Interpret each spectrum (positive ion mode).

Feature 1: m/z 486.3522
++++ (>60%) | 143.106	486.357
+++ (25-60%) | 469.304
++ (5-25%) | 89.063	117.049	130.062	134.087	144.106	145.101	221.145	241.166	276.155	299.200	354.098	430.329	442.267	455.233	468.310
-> Small ions: 145.101 C11H13+. Formula: undetermined. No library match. tR 255 s.

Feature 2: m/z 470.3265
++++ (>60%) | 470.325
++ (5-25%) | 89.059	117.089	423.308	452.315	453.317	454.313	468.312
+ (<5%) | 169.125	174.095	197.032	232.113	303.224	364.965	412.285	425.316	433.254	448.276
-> Best ion formula, uncertain: C29H44NO4+. tR 279 s.

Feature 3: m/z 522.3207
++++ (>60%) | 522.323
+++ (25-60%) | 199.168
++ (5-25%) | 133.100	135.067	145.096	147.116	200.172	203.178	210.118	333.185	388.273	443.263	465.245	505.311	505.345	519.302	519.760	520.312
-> Small ions: 147.116 C11H15+, 133.100 C10H13+. Formula: undetermined. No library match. tR 342 s.

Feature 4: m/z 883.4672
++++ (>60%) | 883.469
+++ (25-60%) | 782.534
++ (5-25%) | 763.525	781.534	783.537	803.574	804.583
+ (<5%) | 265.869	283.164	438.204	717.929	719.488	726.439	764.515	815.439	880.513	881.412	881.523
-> Formula: undetermined. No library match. tR 360 s.

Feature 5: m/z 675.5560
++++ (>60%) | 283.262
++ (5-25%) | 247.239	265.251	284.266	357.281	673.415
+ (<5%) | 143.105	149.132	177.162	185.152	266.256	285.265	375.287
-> Best ion formula, uncertain: C42H75O6+. The call may need more than this one scan. (p = 0.51). tR 386 s.
Peak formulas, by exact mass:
  375.287 C24H39O3+
  283.262 C18H35O2+
  265.251 C18H33O+
  247.239 C18H31+

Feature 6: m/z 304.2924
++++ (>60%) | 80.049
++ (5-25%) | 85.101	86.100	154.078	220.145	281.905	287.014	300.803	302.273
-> Small ions: 85.101 C6H13+, 80.049 C5H6N+. Formula: undetermined. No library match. tR 505 s.

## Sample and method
Species: Homo sapiens
Instrument: maXis impact HD
Study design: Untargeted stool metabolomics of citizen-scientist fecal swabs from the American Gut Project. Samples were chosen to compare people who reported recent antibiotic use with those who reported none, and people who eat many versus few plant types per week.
Extract: 90% ethanol-water
Material: stool (fecal swab)
Method: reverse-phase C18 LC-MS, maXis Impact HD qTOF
Project: American Gut Phase 1 - Metabolomics
Repository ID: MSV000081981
